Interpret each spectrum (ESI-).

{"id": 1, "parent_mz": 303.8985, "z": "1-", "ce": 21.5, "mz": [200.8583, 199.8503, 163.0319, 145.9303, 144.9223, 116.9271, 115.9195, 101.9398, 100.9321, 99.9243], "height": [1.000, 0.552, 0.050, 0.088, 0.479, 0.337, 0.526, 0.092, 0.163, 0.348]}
Reads as inorganic or metal-containing ion. Confidence 0.80. Retention 261 s.

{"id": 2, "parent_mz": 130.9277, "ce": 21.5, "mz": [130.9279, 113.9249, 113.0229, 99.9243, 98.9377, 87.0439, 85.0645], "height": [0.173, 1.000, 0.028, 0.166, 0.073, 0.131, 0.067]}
Reads as inorganic or metal-containing ion. Confidence 0.80. Retention 258 s.

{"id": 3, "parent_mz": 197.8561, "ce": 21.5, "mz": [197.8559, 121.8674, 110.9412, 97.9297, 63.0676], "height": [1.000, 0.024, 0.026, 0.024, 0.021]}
Reads as inorganic or metal-containing ion. Confidence 0.65. Retention 258 s.

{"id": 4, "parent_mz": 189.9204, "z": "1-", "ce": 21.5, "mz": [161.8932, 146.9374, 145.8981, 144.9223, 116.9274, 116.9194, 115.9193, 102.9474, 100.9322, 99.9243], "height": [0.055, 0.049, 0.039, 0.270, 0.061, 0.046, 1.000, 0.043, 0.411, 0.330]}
Reads as inorganic or metal-containing ion. Confidence 0.80. Retention 259 s.

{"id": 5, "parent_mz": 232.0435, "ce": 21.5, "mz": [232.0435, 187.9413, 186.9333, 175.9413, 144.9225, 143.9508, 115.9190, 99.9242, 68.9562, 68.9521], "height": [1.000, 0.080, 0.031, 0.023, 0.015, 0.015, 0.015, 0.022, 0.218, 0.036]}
Reads as inorganic or metal-containing ion. Confidence 0.80. Retention 261 s.

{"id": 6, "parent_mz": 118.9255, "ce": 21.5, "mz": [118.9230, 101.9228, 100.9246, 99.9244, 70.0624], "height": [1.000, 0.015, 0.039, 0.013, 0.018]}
Reads as inorganic or metal-containing ion. Confidence 0.80. Retention 261 s.

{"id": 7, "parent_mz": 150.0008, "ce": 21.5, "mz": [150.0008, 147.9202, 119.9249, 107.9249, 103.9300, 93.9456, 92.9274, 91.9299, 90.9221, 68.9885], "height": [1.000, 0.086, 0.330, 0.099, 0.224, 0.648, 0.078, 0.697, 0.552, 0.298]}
Reads as inorganic or metal-containing ion. Confidence 0.80. The spectrum may be mixed. Retention 262 s.

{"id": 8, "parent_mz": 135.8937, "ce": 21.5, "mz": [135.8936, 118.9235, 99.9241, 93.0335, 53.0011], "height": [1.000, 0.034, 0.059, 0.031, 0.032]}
Reads as inorganic or metal-containing ion. This scan alone may not settle the call. Confidence 0.78. Retention 260 s.

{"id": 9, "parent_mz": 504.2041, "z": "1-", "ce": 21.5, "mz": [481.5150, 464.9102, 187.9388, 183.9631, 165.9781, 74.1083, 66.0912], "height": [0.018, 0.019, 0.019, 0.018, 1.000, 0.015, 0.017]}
Formula candidates: C29H30NO7- (56% of fragment height). Retention 262 s.

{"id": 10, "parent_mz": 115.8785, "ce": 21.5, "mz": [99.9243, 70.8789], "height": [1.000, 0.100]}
Reads as inorganic or metal-containing ion. This scan alone may not settle the call. Confidence 0.78. The spectrum may be mixed. Retention 260 s.

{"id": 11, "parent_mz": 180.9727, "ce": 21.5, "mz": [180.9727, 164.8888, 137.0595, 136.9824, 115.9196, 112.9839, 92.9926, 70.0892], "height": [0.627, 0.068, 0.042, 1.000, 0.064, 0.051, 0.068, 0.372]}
Reads as inorganic or metal-containing ion. Confidence 0.80. Retention 258 s.

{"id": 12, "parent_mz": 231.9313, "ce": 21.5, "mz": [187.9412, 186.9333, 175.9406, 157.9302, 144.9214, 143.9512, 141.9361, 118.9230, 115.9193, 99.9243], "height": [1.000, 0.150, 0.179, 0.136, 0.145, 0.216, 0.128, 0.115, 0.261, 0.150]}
Reads as inorganic or metal-containing ion. Confidence 0.80. The spectrum may be mixed. Retention 260 s.

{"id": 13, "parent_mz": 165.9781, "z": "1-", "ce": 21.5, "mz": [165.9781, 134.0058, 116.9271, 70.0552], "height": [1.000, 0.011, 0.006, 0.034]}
Reads as inorganic or metal-containing ion. This scan alone may not settle the call. Confidence 0.78. Retention 261 s.

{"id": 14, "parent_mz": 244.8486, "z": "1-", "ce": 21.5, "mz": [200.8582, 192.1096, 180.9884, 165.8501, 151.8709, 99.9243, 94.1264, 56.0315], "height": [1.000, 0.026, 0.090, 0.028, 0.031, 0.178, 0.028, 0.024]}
Reads as inorganic or metal-containing ion. This scan alone may not settle the call. Confidence 0.78. Retention 258 s.

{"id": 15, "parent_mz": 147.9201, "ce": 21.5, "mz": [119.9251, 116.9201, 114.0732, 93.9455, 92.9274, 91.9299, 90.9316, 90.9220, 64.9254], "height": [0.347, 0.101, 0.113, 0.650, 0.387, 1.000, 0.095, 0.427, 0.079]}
Reads as inorganic or metal-containing ion. Confidence 0.80. Retention 258 s.

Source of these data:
Source: Solanum lycopersicum
Acquired on: Thermo Q Exactive Plus Orbitrap
Method: C30 reversed phase, negative mode
Extract: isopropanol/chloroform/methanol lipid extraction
Material: roots
Strain: Moneymaker
Treatment: control (no waterlogging)
Sample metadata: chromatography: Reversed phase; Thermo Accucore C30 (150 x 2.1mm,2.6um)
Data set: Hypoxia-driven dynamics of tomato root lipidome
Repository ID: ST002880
